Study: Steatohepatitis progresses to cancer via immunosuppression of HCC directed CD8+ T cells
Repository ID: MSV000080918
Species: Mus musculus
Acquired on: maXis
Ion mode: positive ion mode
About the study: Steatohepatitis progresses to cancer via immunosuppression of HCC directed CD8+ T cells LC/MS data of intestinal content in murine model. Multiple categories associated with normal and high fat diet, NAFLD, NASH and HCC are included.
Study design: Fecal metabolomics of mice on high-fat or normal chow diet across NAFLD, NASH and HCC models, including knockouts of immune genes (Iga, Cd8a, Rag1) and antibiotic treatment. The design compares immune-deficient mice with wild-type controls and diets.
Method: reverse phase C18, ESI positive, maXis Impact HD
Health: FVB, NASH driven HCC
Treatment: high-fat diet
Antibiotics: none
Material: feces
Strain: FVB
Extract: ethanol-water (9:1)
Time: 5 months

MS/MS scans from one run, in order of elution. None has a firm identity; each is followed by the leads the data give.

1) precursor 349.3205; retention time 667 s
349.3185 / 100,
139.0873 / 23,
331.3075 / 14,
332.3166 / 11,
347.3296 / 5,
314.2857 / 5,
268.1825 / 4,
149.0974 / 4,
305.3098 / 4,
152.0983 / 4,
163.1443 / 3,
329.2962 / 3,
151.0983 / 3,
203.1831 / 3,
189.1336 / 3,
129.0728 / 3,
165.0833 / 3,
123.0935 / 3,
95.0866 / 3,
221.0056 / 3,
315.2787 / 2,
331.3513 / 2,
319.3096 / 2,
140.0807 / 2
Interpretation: Mass differences fit H2O + NH3 to 314.2857. Formula candidates: C22H41N2O+, score 0.66. If right, neutral C22H40N2O, [M+H]+. Under C22H41N2O+: fragment formulas: 331.3075 C22H39N2+, 319.3096 C21H39N2+, 315.2787 C21H35N2+, 139.0873 C7H11N2O+. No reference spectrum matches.

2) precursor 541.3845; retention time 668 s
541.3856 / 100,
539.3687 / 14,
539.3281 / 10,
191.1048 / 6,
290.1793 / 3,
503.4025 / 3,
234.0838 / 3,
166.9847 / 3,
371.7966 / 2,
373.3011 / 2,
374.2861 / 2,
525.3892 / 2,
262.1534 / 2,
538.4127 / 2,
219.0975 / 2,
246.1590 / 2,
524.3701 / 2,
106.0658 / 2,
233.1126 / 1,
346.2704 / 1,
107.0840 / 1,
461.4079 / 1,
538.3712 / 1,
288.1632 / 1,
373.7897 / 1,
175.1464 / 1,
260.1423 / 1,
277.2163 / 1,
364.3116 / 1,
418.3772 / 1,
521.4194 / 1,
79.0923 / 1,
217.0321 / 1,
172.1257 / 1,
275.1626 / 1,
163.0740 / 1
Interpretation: Best ion formula, uncertain: C34H53O5+. A better scan would help confirm this.

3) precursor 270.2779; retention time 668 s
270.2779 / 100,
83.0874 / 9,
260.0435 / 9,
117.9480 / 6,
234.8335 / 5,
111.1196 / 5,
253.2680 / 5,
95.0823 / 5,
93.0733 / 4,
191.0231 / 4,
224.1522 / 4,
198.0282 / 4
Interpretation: Best ion formula, uncertain: C17H36NO+. A better scan would help confirm this.

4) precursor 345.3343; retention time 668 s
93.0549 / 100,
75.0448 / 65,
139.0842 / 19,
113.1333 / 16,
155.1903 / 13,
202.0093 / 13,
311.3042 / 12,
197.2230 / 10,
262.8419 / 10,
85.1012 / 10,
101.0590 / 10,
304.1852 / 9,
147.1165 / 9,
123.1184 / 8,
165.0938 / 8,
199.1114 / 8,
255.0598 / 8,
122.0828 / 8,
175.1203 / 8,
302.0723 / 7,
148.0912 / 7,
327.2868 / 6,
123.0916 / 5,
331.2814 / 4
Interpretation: Tentatively the lipid MG O-18:0 (C21H44O3, [M+H]+).
Fragment ions: 75.0448 C3H7O2+ | 85.1012 C6H13+ | 93.0549 C3H9O3+ | 101.0590 C5H9O2+ | 113.1333 C8H17+

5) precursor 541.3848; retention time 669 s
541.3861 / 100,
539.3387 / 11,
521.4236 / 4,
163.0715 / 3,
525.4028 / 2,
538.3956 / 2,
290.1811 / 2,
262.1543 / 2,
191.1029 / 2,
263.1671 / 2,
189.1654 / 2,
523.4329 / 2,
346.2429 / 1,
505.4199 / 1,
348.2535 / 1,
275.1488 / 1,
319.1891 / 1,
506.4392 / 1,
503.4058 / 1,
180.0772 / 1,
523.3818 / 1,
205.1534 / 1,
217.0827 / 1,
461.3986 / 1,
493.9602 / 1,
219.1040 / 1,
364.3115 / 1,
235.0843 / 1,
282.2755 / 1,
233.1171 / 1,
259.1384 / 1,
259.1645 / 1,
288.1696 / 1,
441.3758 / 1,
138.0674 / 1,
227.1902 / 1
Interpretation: Best ion formula, uncertain: C34H53O5+. A better scan would help confirm this.

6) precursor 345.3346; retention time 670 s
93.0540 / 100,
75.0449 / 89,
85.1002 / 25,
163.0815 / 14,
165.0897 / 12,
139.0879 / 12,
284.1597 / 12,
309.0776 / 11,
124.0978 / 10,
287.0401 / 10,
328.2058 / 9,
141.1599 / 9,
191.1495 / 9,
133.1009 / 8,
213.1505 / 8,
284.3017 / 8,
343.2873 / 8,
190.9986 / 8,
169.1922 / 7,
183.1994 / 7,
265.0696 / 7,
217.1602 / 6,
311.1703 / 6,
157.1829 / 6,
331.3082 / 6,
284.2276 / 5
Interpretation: Probably MG O-18:0, C21H44O3, as [M+H]+.
Fragment ions: 75.0449 C3H7O2+ | 85.1002 C6H13+ | 93.0540 C3H9O3+

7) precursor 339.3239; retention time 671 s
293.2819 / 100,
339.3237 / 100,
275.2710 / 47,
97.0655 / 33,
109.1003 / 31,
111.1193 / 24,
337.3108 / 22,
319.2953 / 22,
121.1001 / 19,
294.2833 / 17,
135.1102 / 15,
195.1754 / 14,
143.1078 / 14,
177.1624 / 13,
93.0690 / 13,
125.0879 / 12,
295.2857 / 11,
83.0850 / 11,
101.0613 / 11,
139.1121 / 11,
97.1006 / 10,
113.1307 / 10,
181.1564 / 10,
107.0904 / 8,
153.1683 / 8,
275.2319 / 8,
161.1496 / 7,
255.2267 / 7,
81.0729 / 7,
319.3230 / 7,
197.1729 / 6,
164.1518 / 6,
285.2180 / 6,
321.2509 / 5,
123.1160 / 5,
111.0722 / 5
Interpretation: Tentatively the lipid FA 20:1 ethyl ester (C22H42O2, [M+H]+).
Fragment ions: 83.0850 C6H11+ | 93.0690 C7H9+ | 97.0655 C6H9O+ | 97.1006 C7H13+ | 109.1003 C8H13+ | 113.1307 C8H17+ | 121.1001 C9H13+ | 123.1160 C9H15+ | 139.1121 C9H15O+ | 177.1624 C13H21+ | 181.1564 C12H21O+ | 275.2710 C20H35+ (C2H8O2 lost) | 293.2819 C20H37O+ (C2H6O lost) | 339.3237 C22H43O2+ precursor

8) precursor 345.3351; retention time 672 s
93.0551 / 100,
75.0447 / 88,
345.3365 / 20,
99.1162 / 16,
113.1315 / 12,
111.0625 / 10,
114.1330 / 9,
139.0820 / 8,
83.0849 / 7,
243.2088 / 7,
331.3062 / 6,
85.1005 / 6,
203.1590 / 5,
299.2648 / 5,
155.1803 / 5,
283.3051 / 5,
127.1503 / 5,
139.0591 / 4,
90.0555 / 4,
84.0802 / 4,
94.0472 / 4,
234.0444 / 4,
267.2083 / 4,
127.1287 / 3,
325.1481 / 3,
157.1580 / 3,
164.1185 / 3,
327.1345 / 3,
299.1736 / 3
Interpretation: Probably MG O-18:0, C21H44O3, as [M+H]+. A better scan would help confirm this.
Fragment ions: 75.0447 C3H7O2+ | 83.0849 C6H11+ | 85.1005 C6H13+ | 93.0551 C3H9O3+ | 99.1162 C7H15+ | 113.1315 C8H17+ | 345.3365 C21H45O3+ precursor

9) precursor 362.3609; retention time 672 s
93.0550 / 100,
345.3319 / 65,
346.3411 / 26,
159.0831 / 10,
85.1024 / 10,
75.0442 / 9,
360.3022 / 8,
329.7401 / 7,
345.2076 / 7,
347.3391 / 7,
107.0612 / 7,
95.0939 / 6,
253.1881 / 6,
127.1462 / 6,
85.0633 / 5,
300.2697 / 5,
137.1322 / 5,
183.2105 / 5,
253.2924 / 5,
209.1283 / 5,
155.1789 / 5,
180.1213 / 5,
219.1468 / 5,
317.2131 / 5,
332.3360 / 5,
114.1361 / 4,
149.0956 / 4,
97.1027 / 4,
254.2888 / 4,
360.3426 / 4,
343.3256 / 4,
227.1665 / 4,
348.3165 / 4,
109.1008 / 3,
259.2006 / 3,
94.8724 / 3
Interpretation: Best ion formula, uncertain: C21H48NO3+.

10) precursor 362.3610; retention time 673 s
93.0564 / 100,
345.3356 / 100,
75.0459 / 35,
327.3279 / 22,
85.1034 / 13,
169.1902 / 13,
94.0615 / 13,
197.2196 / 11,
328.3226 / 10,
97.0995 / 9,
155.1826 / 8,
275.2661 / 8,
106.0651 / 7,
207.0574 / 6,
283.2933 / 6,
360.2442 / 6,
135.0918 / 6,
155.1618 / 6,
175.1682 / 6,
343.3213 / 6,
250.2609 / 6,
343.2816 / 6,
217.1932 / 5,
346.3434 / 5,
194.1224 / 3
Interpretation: Best ion formula, uncertain: C21H48NO3+.

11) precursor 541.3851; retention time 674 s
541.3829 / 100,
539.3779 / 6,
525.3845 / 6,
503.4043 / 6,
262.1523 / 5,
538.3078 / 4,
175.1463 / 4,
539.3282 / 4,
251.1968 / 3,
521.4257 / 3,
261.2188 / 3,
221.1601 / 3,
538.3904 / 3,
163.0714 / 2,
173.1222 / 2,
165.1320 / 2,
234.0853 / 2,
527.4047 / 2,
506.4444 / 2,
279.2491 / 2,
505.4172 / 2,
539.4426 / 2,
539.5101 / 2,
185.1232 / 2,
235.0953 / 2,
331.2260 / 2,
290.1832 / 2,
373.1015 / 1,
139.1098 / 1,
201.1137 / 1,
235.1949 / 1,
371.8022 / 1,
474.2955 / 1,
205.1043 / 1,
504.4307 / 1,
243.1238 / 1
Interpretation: Best ion formula, uncertain: C34H53O5+. A better scan would help confirm this.

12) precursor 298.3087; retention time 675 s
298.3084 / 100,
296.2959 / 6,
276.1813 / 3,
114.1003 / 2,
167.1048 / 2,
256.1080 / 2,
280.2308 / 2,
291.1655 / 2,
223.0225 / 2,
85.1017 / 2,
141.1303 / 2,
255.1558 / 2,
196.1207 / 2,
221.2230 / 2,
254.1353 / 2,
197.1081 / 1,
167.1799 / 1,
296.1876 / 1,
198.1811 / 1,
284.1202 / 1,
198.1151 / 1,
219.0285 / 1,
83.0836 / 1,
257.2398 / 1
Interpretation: The ion is C19H40NO+.

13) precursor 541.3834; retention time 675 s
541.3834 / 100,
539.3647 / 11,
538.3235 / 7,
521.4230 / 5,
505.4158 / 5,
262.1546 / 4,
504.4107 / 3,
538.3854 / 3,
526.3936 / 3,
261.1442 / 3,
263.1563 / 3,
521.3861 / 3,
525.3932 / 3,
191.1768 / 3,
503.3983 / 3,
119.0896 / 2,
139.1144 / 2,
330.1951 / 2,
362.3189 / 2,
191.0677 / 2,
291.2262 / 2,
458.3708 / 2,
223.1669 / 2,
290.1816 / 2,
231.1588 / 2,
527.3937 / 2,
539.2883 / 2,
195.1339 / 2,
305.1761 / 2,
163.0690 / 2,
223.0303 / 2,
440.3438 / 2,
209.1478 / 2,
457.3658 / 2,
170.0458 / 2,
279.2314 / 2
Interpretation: Best ion formula, uncertain: C34H53O5+. A better scan would help confirm this.

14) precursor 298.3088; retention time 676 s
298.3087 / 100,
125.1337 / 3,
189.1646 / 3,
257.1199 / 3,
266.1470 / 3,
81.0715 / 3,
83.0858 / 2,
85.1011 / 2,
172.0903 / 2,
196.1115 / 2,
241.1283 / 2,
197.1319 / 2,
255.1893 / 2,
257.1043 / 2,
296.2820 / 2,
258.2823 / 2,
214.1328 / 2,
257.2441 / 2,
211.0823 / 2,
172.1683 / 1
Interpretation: The ion is C19H40NO+.

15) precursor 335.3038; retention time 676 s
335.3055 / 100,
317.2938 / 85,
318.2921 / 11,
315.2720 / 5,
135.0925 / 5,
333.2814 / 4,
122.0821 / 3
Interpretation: Best ion formula, uncertain: C21H39N2O+. A better scan would help confirm this.
Fragment ions: 135.0925 C8H11N2+ | 317.2938 C21H37N2+ (H2O lost) | 335.3055 C21H39N2O+ precursor
Ranked candidates for C21H38N2O [M+H]+: 1-(1H-imidazol-2-yl)-2-tetradecylcyclobutan-1-ol, CCCCCCCCCCCCCCC1CCC1(O)c1ncc[nH]1: 0.10 | 1-(1H-imidazol-5-yl)-2-tetradecylcyclobutan-1-ol, CCCCCCCCCCCCCCC1CCC1(O)c1cnc[nH]1: 0.06 | none of these: 0.84

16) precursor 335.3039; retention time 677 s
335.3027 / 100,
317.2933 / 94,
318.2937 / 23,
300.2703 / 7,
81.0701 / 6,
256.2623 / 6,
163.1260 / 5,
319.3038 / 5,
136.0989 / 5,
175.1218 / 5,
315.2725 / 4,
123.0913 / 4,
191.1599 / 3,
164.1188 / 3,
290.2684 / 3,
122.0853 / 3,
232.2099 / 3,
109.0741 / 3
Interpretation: Best ion formula, uncertain: C21H39N2O+. A better scan would help confirm this.
Fragment ions: 81.0701 C6H9+ | 175.1218 C11H15N2+ | 256.2623 C16H34NO+ (C5H5N lost) | 317.2933 C21H37N2+ (H2O lost) | 335.3027 C21H39N2O+ precursor
Ranked candidates for C21H38N2O [M+H]+: 1-(1H-imidazol-2-yl)-2-tetradecylcyclobutan-1-ol, CCCCCCCCCCCCCCC1CCC1(O)c1ncc[nH]1: 0.10 | 1-(1H-imidazol-5-yl)-2-tetradecylcyclobutan-1-ol, CCCCCCCCCCCCCCC1CCC1(O)c1cnc[nH]1: 0.06 | none of these: 0.84
